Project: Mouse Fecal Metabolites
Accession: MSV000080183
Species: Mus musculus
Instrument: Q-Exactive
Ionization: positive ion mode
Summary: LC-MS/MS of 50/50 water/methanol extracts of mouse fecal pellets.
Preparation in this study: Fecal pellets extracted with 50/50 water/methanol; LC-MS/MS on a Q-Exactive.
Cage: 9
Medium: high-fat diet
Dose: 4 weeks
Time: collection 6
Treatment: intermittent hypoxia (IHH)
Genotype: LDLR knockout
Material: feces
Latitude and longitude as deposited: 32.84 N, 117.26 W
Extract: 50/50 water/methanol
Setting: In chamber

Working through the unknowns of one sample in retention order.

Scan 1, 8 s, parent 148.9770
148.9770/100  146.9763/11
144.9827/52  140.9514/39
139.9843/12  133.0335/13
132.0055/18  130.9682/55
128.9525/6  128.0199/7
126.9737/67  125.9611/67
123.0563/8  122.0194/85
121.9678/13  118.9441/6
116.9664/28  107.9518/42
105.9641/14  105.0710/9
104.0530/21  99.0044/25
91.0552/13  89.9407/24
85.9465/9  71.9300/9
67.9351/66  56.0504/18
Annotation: Reads as inorganic or metal-containing ion. Confidence 0.80.

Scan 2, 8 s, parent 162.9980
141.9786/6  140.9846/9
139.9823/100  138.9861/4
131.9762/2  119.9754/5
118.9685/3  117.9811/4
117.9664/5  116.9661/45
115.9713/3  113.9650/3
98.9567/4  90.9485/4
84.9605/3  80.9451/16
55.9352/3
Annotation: Reads as inorganic or metal-containing ion. Confidence 0.80.

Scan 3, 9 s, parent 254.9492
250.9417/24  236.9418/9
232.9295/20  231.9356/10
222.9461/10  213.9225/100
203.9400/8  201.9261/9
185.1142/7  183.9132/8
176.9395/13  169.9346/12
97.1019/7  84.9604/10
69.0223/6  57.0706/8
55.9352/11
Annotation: Reads as inorganic or metal-containing ion. Confidence 0.80.

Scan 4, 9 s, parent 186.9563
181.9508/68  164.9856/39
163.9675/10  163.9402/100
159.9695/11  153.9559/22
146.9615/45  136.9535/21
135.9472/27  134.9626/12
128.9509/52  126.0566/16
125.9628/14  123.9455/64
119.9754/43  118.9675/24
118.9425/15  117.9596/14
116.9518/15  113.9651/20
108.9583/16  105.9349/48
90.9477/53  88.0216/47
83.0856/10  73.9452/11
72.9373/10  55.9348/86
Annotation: Reads as inorganic or metal-containing ion. Confidence 0.80.

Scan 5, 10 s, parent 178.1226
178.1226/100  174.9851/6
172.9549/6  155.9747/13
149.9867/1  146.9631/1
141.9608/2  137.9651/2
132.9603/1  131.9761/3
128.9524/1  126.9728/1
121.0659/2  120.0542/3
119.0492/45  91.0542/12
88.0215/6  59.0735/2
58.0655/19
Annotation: The ion is C11H16NO+. This scan alone may not settle the call. Confidence 0.97.
Possible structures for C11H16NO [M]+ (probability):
  (2-formylphenyl)methyl-trimethylazanium, C[N+](C)(C)Cc1ccccc1C=O: 0.09
  (3-formylphenyl)methyl-trimethylazanium, C[N+](C)(C)Cc1cccc(C=O)c1: 0.08
  trimethyl(phenacyl)azanium, C[N+](C)(C)CC(=O)c1ccccc1: 0.06
  none of these: 0.77
Peak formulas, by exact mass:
  m/z 58.0655 C3H8N+
  m/z 91.0542 C7H7+
  m/z 119.0492 C8H7O+
  m/z 121.0659 C8H9O+
  m/z 178.1226 precursor

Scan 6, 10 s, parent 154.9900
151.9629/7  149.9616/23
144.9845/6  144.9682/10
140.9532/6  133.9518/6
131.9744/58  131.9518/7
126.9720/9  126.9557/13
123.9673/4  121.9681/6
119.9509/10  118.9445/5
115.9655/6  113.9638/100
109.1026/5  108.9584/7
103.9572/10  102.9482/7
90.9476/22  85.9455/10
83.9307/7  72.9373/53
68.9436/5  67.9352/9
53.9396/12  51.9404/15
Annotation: Reads as inorganic or metal-containing ion. Confidence 0.80.

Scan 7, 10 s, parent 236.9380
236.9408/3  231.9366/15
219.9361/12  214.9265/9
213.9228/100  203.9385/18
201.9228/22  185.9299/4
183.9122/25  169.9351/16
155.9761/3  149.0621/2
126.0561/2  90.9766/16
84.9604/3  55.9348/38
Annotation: Reads as inorganic or metal-containing ion. Confidence 0.80.

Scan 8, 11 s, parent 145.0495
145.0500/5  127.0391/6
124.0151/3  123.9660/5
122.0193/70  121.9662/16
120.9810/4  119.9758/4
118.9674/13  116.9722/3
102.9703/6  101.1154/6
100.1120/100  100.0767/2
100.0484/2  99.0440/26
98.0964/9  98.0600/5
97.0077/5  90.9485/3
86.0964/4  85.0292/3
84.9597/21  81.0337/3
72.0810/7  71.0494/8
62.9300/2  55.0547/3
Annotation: The ion is C6H9O4+. Some main peaks are unassigned, so the spectrum may be mixed.

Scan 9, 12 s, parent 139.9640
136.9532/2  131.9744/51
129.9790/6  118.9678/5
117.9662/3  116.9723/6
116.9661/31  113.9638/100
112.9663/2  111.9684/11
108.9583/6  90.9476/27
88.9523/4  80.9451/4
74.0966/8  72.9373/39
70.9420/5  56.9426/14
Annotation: Reads as inorganic or metal-containing ion. Confidence 0.80.

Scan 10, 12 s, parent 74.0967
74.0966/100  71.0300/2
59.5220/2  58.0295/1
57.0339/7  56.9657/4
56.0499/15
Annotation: Ion formula probably C4H12N+. This scan alone may not settle the call.

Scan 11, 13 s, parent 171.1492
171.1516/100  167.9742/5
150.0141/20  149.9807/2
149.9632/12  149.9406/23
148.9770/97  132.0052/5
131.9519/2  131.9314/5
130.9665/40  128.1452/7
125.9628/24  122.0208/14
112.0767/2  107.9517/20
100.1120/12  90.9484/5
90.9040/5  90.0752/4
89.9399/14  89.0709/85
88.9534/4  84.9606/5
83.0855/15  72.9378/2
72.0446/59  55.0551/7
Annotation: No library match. Formula: undetermined. Low-mass fragments fit 100.1120 C6H14N+, 89.0709 C3H9N2O+, 83.0855 C6H11+, 72.0446 C3H6NO+, 55.0551 C4H7+.

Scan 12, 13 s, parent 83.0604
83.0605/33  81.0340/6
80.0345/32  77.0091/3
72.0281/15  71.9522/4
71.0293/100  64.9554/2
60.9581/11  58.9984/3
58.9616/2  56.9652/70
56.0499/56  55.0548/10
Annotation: The ion is C4H7N2+. This scan alone may not settle the call. Some main peaks are unassigned, so the spectrum may be mixed.

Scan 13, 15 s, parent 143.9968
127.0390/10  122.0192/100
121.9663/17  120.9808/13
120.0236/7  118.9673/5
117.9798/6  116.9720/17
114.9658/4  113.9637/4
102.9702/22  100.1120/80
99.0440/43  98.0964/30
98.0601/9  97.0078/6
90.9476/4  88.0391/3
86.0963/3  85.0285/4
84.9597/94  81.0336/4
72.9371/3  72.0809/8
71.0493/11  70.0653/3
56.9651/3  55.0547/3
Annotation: Reads as inorganic or metal-containing ion. This scan alone may not settle the call. Confidence 0.76.

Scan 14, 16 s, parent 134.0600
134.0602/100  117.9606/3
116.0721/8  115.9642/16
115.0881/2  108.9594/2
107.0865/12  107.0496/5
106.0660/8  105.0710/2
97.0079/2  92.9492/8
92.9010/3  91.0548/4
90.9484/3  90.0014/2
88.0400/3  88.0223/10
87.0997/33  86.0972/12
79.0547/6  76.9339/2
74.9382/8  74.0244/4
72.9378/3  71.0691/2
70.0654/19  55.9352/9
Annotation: The ion is C8H8NO+. This scan alone may not settle the call.

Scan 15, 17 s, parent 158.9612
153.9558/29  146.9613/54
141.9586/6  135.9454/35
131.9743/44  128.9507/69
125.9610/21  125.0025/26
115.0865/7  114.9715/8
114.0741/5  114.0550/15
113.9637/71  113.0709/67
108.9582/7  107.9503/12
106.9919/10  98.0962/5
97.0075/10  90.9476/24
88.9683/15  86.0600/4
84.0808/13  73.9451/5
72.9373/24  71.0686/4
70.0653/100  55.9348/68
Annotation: Likely iron adduct ion: FeC3H5NO3+. This scan alone may not settle the call. Confidence 0.95.

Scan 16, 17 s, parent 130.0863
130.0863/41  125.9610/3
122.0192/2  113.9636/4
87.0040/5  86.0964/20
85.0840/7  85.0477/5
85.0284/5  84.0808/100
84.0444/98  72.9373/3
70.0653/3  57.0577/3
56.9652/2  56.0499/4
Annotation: [M+H]+ of C6H11NO2; best candidate, uncertain: Pipecolic acid, O=C(O)C1CCCCN1. Confidence 0.67.
Possible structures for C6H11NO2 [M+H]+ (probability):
  Pipecolic acid, O=C(O)C1CCCCN1: 0.67
  none of these: 0.33
Peak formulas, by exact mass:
  m/z 84.0444 C4H6NO+
  m/z 84.0808 C5H10N+
  m/z 85.0284 C4H5O2+
  m/z 86.0964 C5H12N+
  m/z 130.0863 precursor

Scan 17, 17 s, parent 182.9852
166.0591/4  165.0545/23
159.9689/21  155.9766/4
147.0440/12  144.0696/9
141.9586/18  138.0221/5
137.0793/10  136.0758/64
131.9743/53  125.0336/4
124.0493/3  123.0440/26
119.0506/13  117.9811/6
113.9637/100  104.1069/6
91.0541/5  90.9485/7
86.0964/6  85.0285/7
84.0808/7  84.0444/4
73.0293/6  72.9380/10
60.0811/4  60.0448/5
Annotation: Likely iron adduct ion: FeC5H7N2O2+. Confidence 0.77.

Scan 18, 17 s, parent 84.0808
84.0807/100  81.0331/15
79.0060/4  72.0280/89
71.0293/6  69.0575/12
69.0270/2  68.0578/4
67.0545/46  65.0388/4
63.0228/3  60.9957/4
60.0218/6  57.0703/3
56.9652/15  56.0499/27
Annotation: Ion formula probably C5H10N+. This scan alone may not settle the call.

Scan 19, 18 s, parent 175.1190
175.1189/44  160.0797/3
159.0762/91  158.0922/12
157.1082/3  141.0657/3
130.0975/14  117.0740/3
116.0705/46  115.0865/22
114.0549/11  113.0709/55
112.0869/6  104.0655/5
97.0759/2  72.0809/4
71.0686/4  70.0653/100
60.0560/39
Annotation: Likely Arginine, NC(N)=NCCCC(N)C(=O)O (C6H14N4O2, [M+H]+). Confidence 0.88.
Possible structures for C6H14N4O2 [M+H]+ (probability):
  Arginine, NC(N)=NCCCC(N)C(=O)O: 0.88
  none of these: 0.12
Peak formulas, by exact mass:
  m/z 70.0653 C4H8N+
  m/z 112.0869 C5H10N3+
  m/z 113.0709 C5H9N2O+
  m/z 114.0549 C5H8NO2+
  m/z 115.0865 C5H11N2O+
  m/z 116.0705 C5H10NO2+
  m/z 130.0975 C5H12N3O+
  m/z 158.0922 C6H12N3O2+
  m/z 175.1189 precursor
